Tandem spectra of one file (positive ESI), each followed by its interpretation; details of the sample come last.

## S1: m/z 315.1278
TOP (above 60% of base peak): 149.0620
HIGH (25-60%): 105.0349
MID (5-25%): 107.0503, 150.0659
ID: Candidate ion formulas, none certain: C16H19N4OS+ 0.45. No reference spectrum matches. RT 245 s.

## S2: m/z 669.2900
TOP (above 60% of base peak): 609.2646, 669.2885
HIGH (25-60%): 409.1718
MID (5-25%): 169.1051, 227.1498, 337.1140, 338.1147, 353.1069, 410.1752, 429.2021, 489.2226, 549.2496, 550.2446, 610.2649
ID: Best ion formula, uncertain: C34H46NaO12+. Confidence 0.66. RT 318 s.
Assigned peaks: 669.2885 precursor; 609.2646 C32H42NaO10+ loss of C2H4O2; 489.2226 C28H34NaO6+

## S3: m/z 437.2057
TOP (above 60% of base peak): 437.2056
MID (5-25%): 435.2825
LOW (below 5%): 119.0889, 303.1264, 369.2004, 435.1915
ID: Best ion formula, uncertain: C23H30N2NaO5+. This ion alone may not settle the call. RT 347 s.

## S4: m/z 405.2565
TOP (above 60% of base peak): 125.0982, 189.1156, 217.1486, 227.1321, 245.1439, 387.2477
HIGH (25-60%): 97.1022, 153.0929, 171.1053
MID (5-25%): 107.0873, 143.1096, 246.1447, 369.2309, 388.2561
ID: Neutral losses: H2O to 387.2477. By mass alone: 125.0982 C8H13O+, 107.0873 C8H11+, 97.1022 C7H13+. Formula: undetermined. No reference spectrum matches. RT 281 s.

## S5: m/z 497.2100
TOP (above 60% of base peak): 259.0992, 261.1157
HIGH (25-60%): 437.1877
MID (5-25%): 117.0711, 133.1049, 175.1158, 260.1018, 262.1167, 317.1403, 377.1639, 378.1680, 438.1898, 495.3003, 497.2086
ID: Neutral losses: C2H4O2 to 437.1877. Candidate ion formulas, none certain: C27H33N2O5S+ 0.08. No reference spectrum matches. RT 286 s.

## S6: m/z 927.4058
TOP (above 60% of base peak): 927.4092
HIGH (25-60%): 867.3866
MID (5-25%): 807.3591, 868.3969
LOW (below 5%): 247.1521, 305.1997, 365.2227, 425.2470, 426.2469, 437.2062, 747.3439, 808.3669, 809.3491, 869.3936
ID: Neutral losses: C2H4O2 to 867.3866, C6H12O6 to 747.3439. Formula: undetermined. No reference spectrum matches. RT 352 s.

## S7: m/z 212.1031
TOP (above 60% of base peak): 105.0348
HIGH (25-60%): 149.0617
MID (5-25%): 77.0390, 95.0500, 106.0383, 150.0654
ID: Candidate ion formulas, none certain: C9H14N3O3+ 0.83. Top candidate: [M+H]+ of C9H13N3O3. If C9H14N3O3+: peaks explained: 105.0348 C7H5O+, 95.0500 C6H7O+, 77.0390 C6H5+. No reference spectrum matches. RT 223 s.

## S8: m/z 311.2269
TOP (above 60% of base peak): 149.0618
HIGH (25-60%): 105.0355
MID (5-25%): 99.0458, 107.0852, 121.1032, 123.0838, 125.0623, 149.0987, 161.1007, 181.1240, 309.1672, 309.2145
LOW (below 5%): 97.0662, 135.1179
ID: By mass alone: 121.1032 C9H13+, 99.0458 C5H7O2+. Formula: undetermined. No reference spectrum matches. RT 262 s.

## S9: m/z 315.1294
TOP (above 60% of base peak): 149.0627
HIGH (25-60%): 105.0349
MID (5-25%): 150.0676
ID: Candidate ion formulas, none certain: C16H19N4OS+ 0.18. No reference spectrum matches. RT 290 s.

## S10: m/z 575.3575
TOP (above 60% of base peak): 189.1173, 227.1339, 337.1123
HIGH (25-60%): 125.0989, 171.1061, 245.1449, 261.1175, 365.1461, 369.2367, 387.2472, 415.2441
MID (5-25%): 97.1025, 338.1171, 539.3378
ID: Neutral losses: 2 H2O to 539.3378. By mass alone: 97.1025 C7H13+. Formula: undetermined. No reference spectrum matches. RT 343 s.

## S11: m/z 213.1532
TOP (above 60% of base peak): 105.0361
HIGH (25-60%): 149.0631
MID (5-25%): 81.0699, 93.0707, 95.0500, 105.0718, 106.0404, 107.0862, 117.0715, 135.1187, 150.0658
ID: By mass alone: 135.1187 C10H15+. Formula: undetermined. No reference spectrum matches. RT 282 s.

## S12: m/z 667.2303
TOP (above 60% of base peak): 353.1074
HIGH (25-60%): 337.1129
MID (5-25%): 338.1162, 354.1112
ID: Candidate ion formulas, none certain: C31H39O16+ 0.09. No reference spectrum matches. RT 308 s.

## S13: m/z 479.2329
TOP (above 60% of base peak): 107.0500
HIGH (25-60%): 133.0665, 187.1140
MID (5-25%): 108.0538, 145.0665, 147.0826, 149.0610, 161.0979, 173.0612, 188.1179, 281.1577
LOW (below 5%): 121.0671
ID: Tentatively OCC1OC(OC(CCc2ccc(O)cc2)CC(O)CCc2ccc(O)cc2)C(O)C(O)C1O or a related isomer (C25H34O9, [M+H]+). Confidence 0.60. RT 216 s.
Chance of each structure for C25H34O9 [M+H]+: OCC1OC(OC(CCc2ccc(O)cc2)CC(O)CCc2ccc(O)cc2)C(O)C(O)C1O, p=60%; OCC1OC(OC(CCCCc2ccc(O)c(O)c2)CCc2ccc(O)cc2)C(O)C(O)C1O, p=5%; none of these, p=35%
Assigned peaks: 281.1577 C12H25O7+; 187.1140 C13H15O+; 173.0612 C11H9O2+; 161.0979 C11H13O+; 149.0610 C9H9O2+; 145.0665 C10H9O+; 133.0665 C9H9O+; 107.0500 C7H7O+

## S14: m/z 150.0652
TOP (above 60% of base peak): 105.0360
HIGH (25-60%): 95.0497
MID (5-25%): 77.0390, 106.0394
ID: Best ion formula, uncertain: C7H8N3O+. A better scan would help confirm this. Much of the strong signal is not assigned to this ion. RT 222 s.

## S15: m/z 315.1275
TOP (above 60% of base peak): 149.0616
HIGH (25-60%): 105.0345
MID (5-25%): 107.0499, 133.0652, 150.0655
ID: Likely Diethylene glycol dibenzoate, O=C(OCCOCCOC(=O)c1ccccc1)c1ccccc1 or a close isomer (C18H18O5, [M+H]+). Confidence 0.88. RT 221 s.
Chance of each structure for C18H18O5 [M+H]+: Diethylene glycol dibenzoate, O=C(OCCOCCOC(=O)c1ccccc1)c1ccccc1, p=48%; none of these, p=52%
Assigned peaks: 149.0616 C9H9O2+; 133.0652 C9H9O+; 107.0499 C7H7O+; 105.0345 C7H5O+

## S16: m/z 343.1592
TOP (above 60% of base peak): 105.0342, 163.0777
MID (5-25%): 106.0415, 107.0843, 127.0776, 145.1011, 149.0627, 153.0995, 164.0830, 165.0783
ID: Tentatively Di(propylene glycol) dibenzoate, CC(COCC(C)OC(=O)c1ccccc1)OC(=O)c1ccccc1 (C20H22O5, [M+H]+). RT 234 s.

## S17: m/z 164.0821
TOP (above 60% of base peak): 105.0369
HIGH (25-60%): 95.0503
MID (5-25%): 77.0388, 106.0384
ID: Best ion formula, uncertain: C8H10N3O+. Much of the strong signal is not assigned to this ion. RT 273 s.

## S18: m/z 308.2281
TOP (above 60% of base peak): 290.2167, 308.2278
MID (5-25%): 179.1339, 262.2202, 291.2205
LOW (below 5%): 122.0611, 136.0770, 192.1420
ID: Neutral losses: H2O to 290.2167, CH2O2 to 262.2202. Formula: undetermined. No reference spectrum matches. RT 253 s.

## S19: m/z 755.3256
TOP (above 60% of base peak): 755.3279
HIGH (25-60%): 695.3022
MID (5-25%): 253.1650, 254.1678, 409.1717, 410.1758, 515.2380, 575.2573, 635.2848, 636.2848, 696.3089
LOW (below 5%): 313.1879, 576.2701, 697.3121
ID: Neutral losses: C2H4O2 to 695.3022, C6H12O6 to 575.2573. Formula: undetermined. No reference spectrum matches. RT 330 s.

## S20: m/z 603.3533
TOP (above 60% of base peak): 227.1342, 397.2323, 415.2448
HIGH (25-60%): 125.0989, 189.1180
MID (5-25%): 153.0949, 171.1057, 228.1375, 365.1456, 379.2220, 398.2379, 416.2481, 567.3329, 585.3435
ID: Neutral losses: H2O to 585.3435, 2 H2O to 567.3329. Formula: undetermined. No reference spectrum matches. RT 348 s.

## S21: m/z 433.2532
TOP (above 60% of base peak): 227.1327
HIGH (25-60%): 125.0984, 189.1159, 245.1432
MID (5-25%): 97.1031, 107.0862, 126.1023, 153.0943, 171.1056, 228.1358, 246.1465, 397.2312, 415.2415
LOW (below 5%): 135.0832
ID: Neutral losses: H2O to 415.2415, 2 H2O to 397.2312. By mass alone: 107.0862 C8H11+, 97.1031 C7H13+. Formula: undetermined. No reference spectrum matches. RT 293 s.

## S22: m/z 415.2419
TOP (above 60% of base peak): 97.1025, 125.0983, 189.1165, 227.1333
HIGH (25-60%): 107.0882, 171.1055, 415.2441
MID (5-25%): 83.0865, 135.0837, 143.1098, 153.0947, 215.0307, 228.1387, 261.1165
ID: Best ion formula, uncertain: C23H36NaO5+. This ion alone may not settle the call. Much of the strong signal is not assigned to this ion. RT 292 s.

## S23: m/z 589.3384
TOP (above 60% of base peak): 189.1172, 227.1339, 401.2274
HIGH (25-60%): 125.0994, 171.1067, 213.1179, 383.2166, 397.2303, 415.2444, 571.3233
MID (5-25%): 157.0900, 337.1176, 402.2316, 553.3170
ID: Neutral losses: 2 H2O to 553.3170. Formula: undetermined. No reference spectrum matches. RT 338 s.

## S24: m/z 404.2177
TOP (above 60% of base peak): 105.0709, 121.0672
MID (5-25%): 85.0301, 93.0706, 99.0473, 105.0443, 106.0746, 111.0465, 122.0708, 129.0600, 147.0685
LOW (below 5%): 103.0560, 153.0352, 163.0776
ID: By mass alone: 93.0706 C7H9+, 85.0301 C4H5O2+. Formula: undetermined. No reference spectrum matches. RT 319 s.

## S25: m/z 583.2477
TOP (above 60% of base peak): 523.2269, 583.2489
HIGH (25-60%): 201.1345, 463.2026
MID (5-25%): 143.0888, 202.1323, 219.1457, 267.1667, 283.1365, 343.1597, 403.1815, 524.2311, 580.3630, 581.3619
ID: Neutral losses: C2H4O2 to 523.2269, C6H12O6 to 403.1815. Formula: undetermined. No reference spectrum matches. RT 304 s.

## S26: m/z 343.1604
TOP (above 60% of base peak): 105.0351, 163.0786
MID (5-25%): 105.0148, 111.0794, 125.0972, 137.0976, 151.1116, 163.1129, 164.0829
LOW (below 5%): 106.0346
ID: Best ion formula, uncertain: C18H20FN4O2+. A better scan would help confirm this. Confidence 0.65. RT 267 s.
Assigned peaks: 125.0972 C8H13O+

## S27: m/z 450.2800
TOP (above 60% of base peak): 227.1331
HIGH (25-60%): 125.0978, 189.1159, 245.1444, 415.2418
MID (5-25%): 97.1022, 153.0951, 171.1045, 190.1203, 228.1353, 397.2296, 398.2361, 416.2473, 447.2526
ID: Neutral losses: H2O + NH3 to 415.2418. By mass alone: 97.1022 C7H13+. Formula: undetermined. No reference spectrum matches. RT 292 s.

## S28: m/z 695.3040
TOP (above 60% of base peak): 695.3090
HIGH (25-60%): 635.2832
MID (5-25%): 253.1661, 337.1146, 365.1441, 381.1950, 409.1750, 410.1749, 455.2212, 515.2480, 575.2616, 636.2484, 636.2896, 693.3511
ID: Best ion formula, uncertain: C36H48NaO12+. Confidence 0.64. RT 333 s.
Assigned peaks: 695.3090 precursor; 635.2832 C34H44NaO10+ loss of C2H4O2; 381.1950 C20H29O7+; 253.1661 C11H25O6+

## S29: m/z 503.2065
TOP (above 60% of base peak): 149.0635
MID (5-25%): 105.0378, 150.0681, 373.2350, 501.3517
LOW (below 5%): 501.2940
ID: Candidate ion formulas, none certain: C25H36NaO7S+ 0.17. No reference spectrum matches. RT 372 s.

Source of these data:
Organism: Homo sapiens
Mass spectrometer: maXis
Preparation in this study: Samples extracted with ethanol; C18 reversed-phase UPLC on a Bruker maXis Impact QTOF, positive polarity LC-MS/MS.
Sample metadata: clinical group: healthy late preterm infant; method: C18 RP-UPLC maXis Impact positive mode; material: skin swab
